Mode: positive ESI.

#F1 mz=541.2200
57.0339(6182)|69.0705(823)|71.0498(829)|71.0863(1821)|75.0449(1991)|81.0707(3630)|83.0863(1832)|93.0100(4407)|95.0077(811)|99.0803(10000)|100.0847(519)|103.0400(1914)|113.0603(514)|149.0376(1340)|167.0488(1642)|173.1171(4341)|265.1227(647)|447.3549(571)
By mass alone: 83.0863 C6H11+, 81.0707 C6H9+, 75.0449 C3H7O2+, 71.0863 C5H11+, 57.0339 C3H5O+. tR 175 s.

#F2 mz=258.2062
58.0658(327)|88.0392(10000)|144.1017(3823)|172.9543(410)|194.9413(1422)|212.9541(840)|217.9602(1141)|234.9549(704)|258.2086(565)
Ion C14H28NO3+, likely [M+H]+ of C14H27NO3; structure open. Likely class: Carboxylic acids and derivatives. This scan alone may not settle the call. tR 170 s.

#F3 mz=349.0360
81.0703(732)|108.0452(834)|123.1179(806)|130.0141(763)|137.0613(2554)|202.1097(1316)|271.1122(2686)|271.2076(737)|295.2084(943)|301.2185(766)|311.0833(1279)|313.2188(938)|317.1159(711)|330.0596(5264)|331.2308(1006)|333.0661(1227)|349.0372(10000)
Ion formula probably C12H14KN4O4S+. This scan alone may not settle the call. Some main peaks are unassigned, so the spectrum may be mixed. tR 178 s.

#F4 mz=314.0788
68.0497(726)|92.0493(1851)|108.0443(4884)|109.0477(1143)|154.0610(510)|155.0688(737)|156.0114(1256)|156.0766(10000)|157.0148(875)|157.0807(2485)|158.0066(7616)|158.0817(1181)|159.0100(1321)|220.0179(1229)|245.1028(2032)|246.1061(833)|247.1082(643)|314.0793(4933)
By mass alone: 92.0493 C6H6N+, 68.0497 C4H6N+. tR 179 s.

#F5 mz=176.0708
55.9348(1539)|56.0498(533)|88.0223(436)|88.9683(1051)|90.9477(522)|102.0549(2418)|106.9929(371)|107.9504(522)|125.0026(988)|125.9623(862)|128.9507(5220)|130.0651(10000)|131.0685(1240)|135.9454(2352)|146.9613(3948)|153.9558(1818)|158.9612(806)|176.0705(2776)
Likely Indole-3-acetic acid, O=C(O)Cc1c[nH]c2ccccc12 (C10H9NO2, [M+H]+). Some main peaks are unassigned, so the spectrum may be mixed. tR 177 s.

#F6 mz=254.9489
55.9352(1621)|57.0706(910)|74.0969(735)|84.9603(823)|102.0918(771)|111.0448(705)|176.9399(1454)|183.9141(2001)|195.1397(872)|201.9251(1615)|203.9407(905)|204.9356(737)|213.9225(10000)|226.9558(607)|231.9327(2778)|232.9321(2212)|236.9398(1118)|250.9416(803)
Reads as inorganic or metal-containing ion. tR 170 s.

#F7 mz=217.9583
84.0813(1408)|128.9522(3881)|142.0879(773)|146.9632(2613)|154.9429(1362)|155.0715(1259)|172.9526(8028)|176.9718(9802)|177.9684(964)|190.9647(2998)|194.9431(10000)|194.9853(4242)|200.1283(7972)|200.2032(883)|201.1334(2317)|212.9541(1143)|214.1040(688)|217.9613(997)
Reads as inorganic or metal-containing ion. tR 173 s.

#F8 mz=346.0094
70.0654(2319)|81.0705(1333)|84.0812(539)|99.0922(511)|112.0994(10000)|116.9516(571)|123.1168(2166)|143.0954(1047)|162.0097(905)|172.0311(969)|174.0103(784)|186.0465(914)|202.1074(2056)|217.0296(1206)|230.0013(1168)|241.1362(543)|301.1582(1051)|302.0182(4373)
Losses from the precursor: CO2 to 302.0182. By mass alone: 123.1168 C9H15+, 99.0922 C5H11N2+, 84.0812 C5H10N+, 81.0705 C6H9+, 70.0654 C4H8N+. Commonly read as 70.0654 (proline immonium), though other structures fit. tR 181 s.

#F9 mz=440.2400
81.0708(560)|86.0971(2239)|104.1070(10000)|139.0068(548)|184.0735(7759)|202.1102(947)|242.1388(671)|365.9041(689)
Main product ions: 184.0735 C5H15NO4P+, 104.1070 C5H14NO+. A weak lead: PC 11:0, C19H38NO8P, [M+H]+. tR 175 s.

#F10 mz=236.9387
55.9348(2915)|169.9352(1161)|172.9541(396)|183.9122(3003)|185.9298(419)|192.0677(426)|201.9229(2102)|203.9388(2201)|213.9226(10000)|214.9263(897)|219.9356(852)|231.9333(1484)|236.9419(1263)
Reads as inorganic or metal-containing ion. tR 176 s.

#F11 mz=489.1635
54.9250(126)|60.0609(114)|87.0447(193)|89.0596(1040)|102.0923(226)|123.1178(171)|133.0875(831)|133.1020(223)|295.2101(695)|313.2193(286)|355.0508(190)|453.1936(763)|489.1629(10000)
Ion formula probably C20H35KO9P+. Another ion of the same compound would help confirm this. tR 178 s.

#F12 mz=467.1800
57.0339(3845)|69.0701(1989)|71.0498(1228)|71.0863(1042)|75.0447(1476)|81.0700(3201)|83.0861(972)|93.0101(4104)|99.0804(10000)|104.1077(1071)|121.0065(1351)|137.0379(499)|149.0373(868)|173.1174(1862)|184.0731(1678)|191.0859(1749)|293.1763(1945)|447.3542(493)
By mass alone: 81.0700 C6H9+, 75.0447 C3H7O2+, 71.0498 C4H7O+, 69.0701 C5H9+, 57.0339 C3H5O+. tR 177 s.

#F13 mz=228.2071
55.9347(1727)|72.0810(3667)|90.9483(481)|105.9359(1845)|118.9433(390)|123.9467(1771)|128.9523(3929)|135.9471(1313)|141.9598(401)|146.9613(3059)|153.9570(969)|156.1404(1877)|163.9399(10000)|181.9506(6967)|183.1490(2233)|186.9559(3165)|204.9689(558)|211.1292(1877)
Ion formula probably C12H26N3O+. This scan alone may not settle the call. Some main peaks are unassigned, so the spectrum may be mixed. tR 169 s.

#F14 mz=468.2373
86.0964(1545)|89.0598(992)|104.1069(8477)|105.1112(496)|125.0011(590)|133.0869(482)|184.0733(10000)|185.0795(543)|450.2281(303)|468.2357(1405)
Peaks explained: 184.0733 C5H15NO4P+, 133.0869 C6H13O3+, 104.1069 C5H14NO+, 89.0598 C4H9O2+, 86.0964 C5H12N+. A weak lead: LPC 12:2;O2, C20H38NO9P, [M+H]+. tR 174 s.

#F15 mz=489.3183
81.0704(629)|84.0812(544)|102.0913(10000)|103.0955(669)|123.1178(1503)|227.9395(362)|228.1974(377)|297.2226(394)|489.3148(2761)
Ranked ion formulas (unconfirmed): C24H45N2O8+ 0.10. By mass alone: 123.1178 C9H15+, 84.0812 C5H10N+, 81.0704 C6H9+. tR 171 s.

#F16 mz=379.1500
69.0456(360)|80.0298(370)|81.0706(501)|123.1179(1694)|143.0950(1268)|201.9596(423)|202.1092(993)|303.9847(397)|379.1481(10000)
By mass alone: 123.1179 C9H15+, 81.0706 C6H9+, 69.0456 C3H5N2+. tR 169 s.

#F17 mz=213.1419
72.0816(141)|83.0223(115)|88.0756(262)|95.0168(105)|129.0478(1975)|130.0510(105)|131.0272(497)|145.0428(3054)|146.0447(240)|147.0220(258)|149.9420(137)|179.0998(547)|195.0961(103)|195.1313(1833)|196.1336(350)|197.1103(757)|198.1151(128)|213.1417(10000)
Losses from the precursor: H2O to 195.1313. tR 170 s.

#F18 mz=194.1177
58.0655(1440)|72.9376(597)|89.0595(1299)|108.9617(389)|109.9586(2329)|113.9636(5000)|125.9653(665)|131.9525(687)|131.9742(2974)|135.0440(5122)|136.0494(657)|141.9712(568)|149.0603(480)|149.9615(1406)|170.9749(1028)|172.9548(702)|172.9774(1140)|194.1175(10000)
Ion formula probably C11H16NO2+. tR 176 s.

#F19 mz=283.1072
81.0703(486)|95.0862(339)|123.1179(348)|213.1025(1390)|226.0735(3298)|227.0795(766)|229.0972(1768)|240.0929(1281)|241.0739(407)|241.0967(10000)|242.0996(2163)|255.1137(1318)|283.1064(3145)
Ion formula probably C16H15N2O3+. Another ion of the same compound would help confirm this. tR 176 s.

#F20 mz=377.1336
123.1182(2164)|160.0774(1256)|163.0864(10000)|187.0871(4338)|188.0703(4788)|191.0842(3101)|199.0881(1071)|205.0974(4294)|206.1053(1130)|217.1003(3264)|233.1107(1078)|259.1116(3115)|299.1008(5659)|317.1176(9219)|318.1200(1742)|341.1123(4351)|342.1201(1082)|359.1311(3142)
Reads as calcium adduct ion (CaC18H27NO3S+). tR 178 s.

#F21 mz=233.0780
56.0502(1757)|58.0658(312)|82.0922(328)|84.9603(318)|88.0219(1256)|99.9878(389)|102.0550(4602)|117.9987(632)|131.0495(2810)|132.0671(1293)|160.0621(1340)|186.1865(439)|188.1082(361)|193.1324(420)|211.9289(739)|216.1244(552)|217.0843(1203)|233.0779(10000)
Composition C11H14NaO4+; not identified further. Another ion of the same compound would help confirm this. tR 168 s.

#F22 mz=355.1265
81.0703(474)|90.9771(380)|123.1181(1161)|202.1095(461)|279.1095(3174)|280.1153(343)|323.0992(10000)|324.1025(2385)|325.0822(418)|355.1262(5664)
Ion C17H20N2NaO5+, likely [M+Na]+ of C17H20N2O5; structure open. tR 172 s.

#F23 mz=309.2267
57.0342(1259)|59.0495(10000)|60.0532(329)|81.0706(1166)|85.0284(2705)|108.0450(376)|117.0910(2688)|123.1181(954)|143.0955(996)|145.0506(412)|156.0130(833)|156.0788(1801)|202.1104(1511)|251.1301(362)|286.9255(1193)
[M+H]+ of C15H32O6; best candidate, uncertain: PPG (5), CC(O)COC(C)COC(C)COC(C)COC(C)CO. Likely class: Organooxygen compounds. tR 172 s.
Chance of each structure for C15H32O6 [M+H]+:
  58% PPG (5), CC(O)COC(C)COC(C)COC(C)COC(C)CO
  3% CC(O)COCC(C)OC(C)COCC(C)OC(C)CO
  39% other

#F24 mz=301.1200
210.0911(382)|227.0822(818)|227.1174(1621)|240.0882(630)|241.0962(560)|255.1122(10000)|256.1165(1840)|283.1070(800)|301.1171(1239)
Peaks explained: 283.1070 C16H15N2O3+, 255.1122 C15H15N2O2+, 241.0962 C14H13N2O2+, 227.1174 C14H15N2O+, 227.0822 C13H11N2O2+. Ion C16H17N2O4+, likely [M+H]+ of C16H16N2O4; structure open. tR 172 s.

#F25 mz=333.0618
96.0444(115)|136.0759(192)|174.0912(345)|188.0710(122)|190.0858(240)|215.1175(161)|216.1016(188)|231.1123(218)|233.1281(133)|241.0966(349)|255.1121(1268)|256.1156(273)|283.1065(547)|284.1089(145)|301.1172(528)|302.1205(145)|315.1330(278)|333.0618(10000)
Composition C12H14N4NaO4S+; not identified further. Another ion of the same compound would help confirm this. tR 178 s.

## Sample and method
Source: Homo sapiens
Instrument: Q Exactive
Preparation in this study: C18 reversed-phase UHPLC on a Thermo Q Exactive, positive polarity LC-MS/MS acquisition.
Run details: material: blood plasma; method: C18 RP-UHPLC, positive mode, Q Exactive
Data set: ONR HumanStudy
Tags: Sleep
Repository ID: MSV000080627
